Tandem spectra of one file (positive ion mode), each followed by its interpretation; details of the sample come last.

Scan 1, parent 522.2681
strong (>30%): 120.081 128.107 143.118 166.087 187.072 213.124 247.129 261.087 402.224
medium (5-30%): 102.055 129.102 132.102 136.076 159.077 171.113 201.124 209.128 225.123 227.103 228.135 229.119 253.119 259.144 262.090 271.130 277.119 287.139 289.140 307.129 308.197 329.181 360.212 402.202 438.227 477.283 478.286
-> Best ion formula, uncertain: C27H40NO9+. This spectrum alone may not be enough to confirm it. Some main peaks are unassigned, so the spectrum may be mixed. Eluted at 172 s.

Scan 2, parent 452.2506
strong (>30%): 234.124 [C12H16N3O2+] 249.171 [C13H21N4O+] 277.166 [C14H21N4O2+] 295.177 [C14H23N4O3+]
medium (5-30%): 110.071 [C5H8N3+] 136.087 [C7H10N3+] 235.128 250.175 269.161 [C12H21N4O3+] 347.208 [C18H27N4O3+] 408.261 [C20H34N5O4+ loss of CO2]
weak (<5%): 112.112 164.082 [C8H10N3O+] 278.170 296.180 390.250
-> Best ion formula, uncertain: C21H34N5O6+. Confidence 0.60. Eluted at 172 s.

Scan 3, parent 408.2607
strong (>30%): 234.124 [C12H16N3O2+] 249.171 [C13H21N4O+] 277.166 [C14H21N4O2+] 295.177 [C14H23N4O3+]
medium (5-30%): 110.071 [C5H8N3+] 116.071 [C5H10NO2+] 120.081 129.102 [C6H13N2O+] 130.065 [C9H8N+] 136.076 [C8H10NO+] 136.087 [C7H10N3+] 166.087 [C9H12NO2+] 180.066 [C9H10NO3+] 198.076 [C9H12NO4+] 226.071 235.128 250.175 256.097 269.162 [C12H21N4O3+] 323.197 [C17H27N2O4+ loss of C3H7N3] 324.201 347.208 [C18H27N4O3+ loss of C2H7NO] 371.218 372.166 408.262 [C20H34N5O4+ (precursor)]
weak (<5%): 112.112 [C7H14N+] 132.102 164.082 [C8H10N3O+] 205.134 210.113 [C11H16NO3+] 231.123 263.140 278.171 279.134 294.106 296.181
-> Ion C20H34N5O4+, likely [M+H]+ of C20H33N5O4; structure open. Confidence 0.83. Eluted at 172 s.

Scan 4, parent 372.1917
strong (>30%): 201.139 [C13H17N2+] 213.124 [C10H17N2O3+] 215.139 [C10H19N2O3+] 229.134 [C14H17N2O+] 257.129 [C15H17N2O2+]
medium (5-30%): 103.039 [C4H7O3+] 112.112 [C7H14N+] 120.081 128.071 [C6H10NO2+] 132.081 [C9H10N+] 132.102 [C6H14NO2+] 143.118 [C7H15N2O+] 156.102 [C8H14NO2+] 157.061 [C6H9N2O3+] 169.134 [C9H17N2O+] 185.129 [C9H17N2O2+] 189.124 [C8H17N2O3+] 197.129 [C10H17N2O2+] 202.142 241.118 [C11H17N2O4+] 252.123 [C13H18NO4+] 259.129 275.139 [C15H19N2O3+ loss of C5H7NO] 326.208 372.192 [C20H26N3O4+ (precursor)]
weak (<5%): 116.071 129.102 [C6H13N2O+] 160.076 174.055 178.086 184.061 188.128 [C9H18NO3+] 214.127 230.137 258.133 276.144
-> Best ion formula, uncertain: C20H26N3O4+. Confidence 0.53. Eluted at 173 s.

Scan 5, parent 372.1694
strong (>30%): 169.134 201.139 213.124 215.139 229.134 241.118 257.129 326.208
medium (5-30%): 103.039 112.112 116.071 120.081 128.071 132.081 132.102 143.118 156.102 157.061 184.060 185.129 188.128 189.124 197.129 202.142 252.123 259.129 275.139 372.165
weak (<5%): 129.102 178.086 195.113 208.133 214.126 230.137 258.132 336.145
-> Fragments with one fitting formula: 169.134 C9H17N2O+, 157.061 C6H9N2O3+, 156.102 C8H14NO2+, 143.118 C7H15N2O+, 132.102 C6H14NO2+, 132.081 C9H10N+, 128.071 C6H10NO2+, 116.071 C5H10NO2+, 112.112 C7H14N+, 103.039 C4H7O3+. Eluted at 173 s.

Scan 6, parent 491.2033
strong (>30%): 136.076 [C8H10NO+] 178.086 [C10H12NO2+] 229.155 [C11H21N2O3+] 263.139 [C14H19N2O3+] 300.203 371.161 [C20H23N2O5+] 447.272
medium (5-30%): 114.091 [C6H12NO+] 116.071 [C5H10NO2+] 120.081 129.102 [C6H13N2O+] 160.076 [C10H10NO+] 162.091 [C10H12NO+] 166.087 [C9H12NO2+] 179.090 201.123 [C9H17N2O3+] 208.097 [C11H14NO3+] 211.144 [C11H19N2O2+] 212.092 [C10H14NO4+] 227.103 [C10H15N2O4+] 229.119 [C10H17N2O4+] 230.158 235.156 239.139 [C12H19N2O3+] 253.166 263.151 312.123 [C18H18NO4+] 317.161 325.155 [C19H21N2O3+] 329.150 [C18H21N2O4+] 353.151 [C20H21N2O4+] 370.234 371.238 372.163 407.161 [C23H23N2O5+ loss of CH8O4]
weak (<5%): 448.275
-> Ion C24H31N2O9+, likely [M+H]+ of C24H30N2O9; structure open. Confidence 0.84. Eluted at 174 s.

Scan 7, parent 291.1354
strong (>30%): 126.055 [C6H8NO2+] 132.102 [C6H14NO2+] 245.129 [C14H17N2O2+ loss of CH2O2]
medium (5-30%): 104.053
weak (<5%): 120.081 127.058 160.043 227.939 246.132 263.140
-> Ion C15H19N2O4+, likely [M+H]+ of C15H18N2O4; structure open. Confidence 0.78. Eluted at 178 s.

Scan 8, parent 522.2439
strong (>30%): 162.092 [C10H12NO+] 213.124 [C10H17N2O3+] 259.144 [C15H19N2O2+] 287.139 [C16H19N2O3+]
medium (5-30%): 116.071 [C5H10NO2+] 120.081 217.134 [C13H17N2O+] 229.155 [C11H21N2O3+] 245.129 [C14H17N2O2+] 260.148 308.197 [C16H26N3O3+] 343.166 [C19H23N2O4+] 360.192 [C19H26N3O4+] 402.203 [C21H28N3O5+] 403.206
weak (<5%): 110.071 126.055 [C6H8NO2+] 129.103 136.076 163.095 201.123 209.128 214.127 264.123 288.143 295.144 [C18H19N2O2+] 325.155 371.161 384.193 407.266 438.203 [C24H28N3O5+ loss of CH8O4] 486.223 522.245 [C25H36N3O9+ (precursor)]
-> Best ion formula, uncertain: C25H36N3O9+. Confidence 0.67. Eluted at 178 s.

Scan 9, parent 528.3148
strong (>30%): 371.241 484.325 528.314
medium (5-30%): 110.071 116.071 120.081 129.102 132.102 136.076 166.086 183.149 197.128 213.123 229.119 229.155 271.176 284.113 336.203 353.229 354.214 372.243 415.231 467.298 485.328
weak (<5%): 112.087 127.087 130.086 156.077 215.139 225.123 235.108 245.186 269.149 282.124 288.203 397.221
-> Neutral losses: CO2 to 484.325. Fragments with one fitting formula: 136.076 C8H10NO+, 132.102 C6H14NO2+, 129.102 C6H13N2O+, 116.071 C5H10NO2+, 110.071 C5H8N3+. Eluted at 179 s.

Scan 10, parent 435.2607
strong (>30%): 167.155 [C10H19N2+] 195.149 [C11H19N2O+] 223.144 [C12H19N2O2+] 225.124 [C11H17N2O3+]
medium (5-30%): 120.081 128.071 [C6H10NO2+] 128.107 [C7H14NO+] 166.086 [C9H12NO2+] 224.148 226.128 227.176 [C12H23N2O2+] 367.097
weak (<5%): 116.071 129.102 136.076 168.158 196.153 197.092 [C9H13N2O3+] 213.124 [C10H17N2O3+] 223.108 [C11H15N2O3+] 254.114 349.086 435.260 [C22H35N4O5+ (precursor)]
-> Ion C22H35N4O5+, likely [M+H]+ of C22H34N4O5; structure open. Confidence 0.81. Eluted at 180 s.

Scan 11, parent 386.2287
strong (>30%): 199.144 [C10H19N2O2+] 227.139 [C11H19N2O3+] 255.134 [C12H19N2O4+] 273.145 [C12H21N2O5+]
medium (5-30%): 114.055 [C5H8NO2+] 132.102 [C6H14NO2+] 144.102 [C7H14NO2+] 171.077 [C7H11N2O3+] 199.071 [C8H11N2O4+] 209.129 [C11H17N2O2+] 228.143 312.156 [C14H22N3O5+ loss of C4H10O]
weak (<5%): 102.055 [C4H8NO2+] 116.071 120.081 165.139 170.118 200.148 255.170 [C13H23N2O3+] 256.138 257.186 274.148
-> Ion C18H32N3O6+, likely [M+H]+ of C18H31N3O6; structure open. Confidence 0.76. Eluted at 182 s.

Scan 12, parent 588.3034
strong (>30%): 166.086 [C9H12NO2+] 169.134 [C9H17N2O+] 197.129 [C10H17N2O2+] 263.139 [C14H19N2O3+] 326.171 [C15H24N3O5+] 344.182 [C15H26N3O6+]
medium (5-30%): 116.071 [C5H10NO2+] 120.081 129.102 [C6H13N2O+] 162.091 [C10H12NO+] 181.097 [C9H13N2O2+] 199.108 [C9H15N2O3+] 209.092 [C10H13N2O3+] 217.134 [C13H17N2O+] 227.103 [C10H15N2O4+] 229.119 [C10H17N2O4+] 245.129 [C14H17N2O2+] 264.143 325.155 [C19H21N2O3+] 327.175 374.172 [C19H24N3O5+] 392.182 [C19H26N3O6+] 588.305 [C29H42N5O8+ (precursor)]
weak (<5%): 136.076 167.090 170.137 178.086 198.132 211.144 245.114 279.134 283.144 298.176 [C14H24N3O4+] 353.150 409.176 423.224
-> [M+H]+ of C29H41N5O8; probably CC(C)C(NC(=O)C1CCCN1)C(=O)NC(CCC(=O)O)C(=O)N1CCCC1C(=O)NC(Cc1ccccc1)C(=O)O or a near isomer. Class: Polypeptides. Confidence 0.78. Eluted at 185 s.
Chance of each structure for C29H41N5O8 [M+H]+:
  CC(C)C(NC(=O)C1CCCN1)C(=O)NC(CCC(=O)O)C(=O)N1CCCC1C(=O)NC(Cc1ccccc1)C(=O)O (0.78)
  not listed (0.22)

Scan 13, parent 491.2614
strong (>30%): 175.119 [C6H15N4O2+] 447.272 [C22H35N6O4+ loss of CO2]
medium (5-30%): 120.081 158.093 [C6H12N3O2+] 189.102 [C11H13N2O+] 217.170 [C14H21N2+] 245.165 [C15H21N2O+] 273.160 [C16H21N2O2+] 317.161 [C16H21N4O3+] 400.235 [C21H30N5O3+ loss of C2H5NO3] 448.275 491.262 [C23H35N6O6+ (precursor)]
weak (<5%): 112.087 [C5H10N3+] 116.071 132.081 212.056 213.124 229.155 [C11H21N2O3+] 233.165 261.160 263.139 305.162 359.160 430.245
-> Ion C23H35N6O6+, likely [M+H]+ of C23H34N6O6; structure open. Confidence 0.90. Eluted at 186 s.

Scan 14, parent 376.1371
strong (>30%): 262.105 [C12H17NNaO4+] 376.137 [C17H23NNaO7+ (precursor)]
medium (5-30%): 120.081 166.086 [C9H12NO2+] 183.113 263.109
weak (<5%): 130.065 229.119 359.160
-> Ion C17H23NNaO7+, likely [M+Na]+ of C17H23NO7; structure open. Class: Carboxylic acids and derivatives. Confidence 0.86. Eluted at 189 s.

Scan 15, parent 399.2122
strong (>30%): 120.081 336.144 [C17H22NO6+ loss of C2H9NO]
medium (5-30%): 216.102 [C13H14NO2+] 222.113 [C12H16NO3+] 234.113 [C13H16NO3+] 244.097 337.148
weak (<5%): 103.039 189.076 211.108 240.123 262.107 264.135 318.134 381.201 399.215 [C19H31N2O7+ (precursor)]
-> Best ion formula, uncertain: C19H31N2O7+. Confidence 0.55. Eluted at 190 s.

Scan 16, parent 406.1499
strong (>30%): 120.081 128.107 [C7H14NO+] 287.197
medium (5-30%): 103.039 [C4H7O3+] 110.072 116.071 [C5H10NO2+] 121.084 129.102 130.065 [C9H8N+] 132.102 [C6H14NO2+] 146.097 [C10H12N+] 154.050 [C7H8NO3+] 158.118 [C8H16NO2+] 166.086 [C9H12NO2+] 167.090 169.086 [C9H13O3+] 188.071 [C11H10NO2+] 219.113 222.113 [C12H16NO3+] 240.102 [C15H14NO2+] 241.191 242.117 [C15H16NO2+] 245.186 247.108 268.096 [C16H14NO3+] 286.108 [C16H16NO4+] 323.197 406.150 [C20H24NO8+ (precursor)]
weak (<5%): 114.055 [C5H8NO2+] 136.076 [C8H10NO+] 139.039 [C7H7O3+] 211.080 212.082 230.139 244.084 272.092 [C15H14NO4+]
-> Best ion formula, uncertain: C20H24NO8+. Confidence 0.75. Eluted at 190 s.

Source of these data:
Organism: Lysinibacillus sp. YR326
Mass spectrometer: Q Exactive
Preparation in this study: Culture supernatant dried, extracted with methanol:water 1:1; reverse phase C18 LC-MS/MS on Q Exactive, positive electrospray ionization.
Sample metadata: method: C18 reverse phase, positive mode, Q Exactive; extract: methanol-water (1:1); strain: Lysinibacillus sp. YR326; material: culture supernatant; medium: R2A
Project: Populus trees 153 microbial isolates
MassIVE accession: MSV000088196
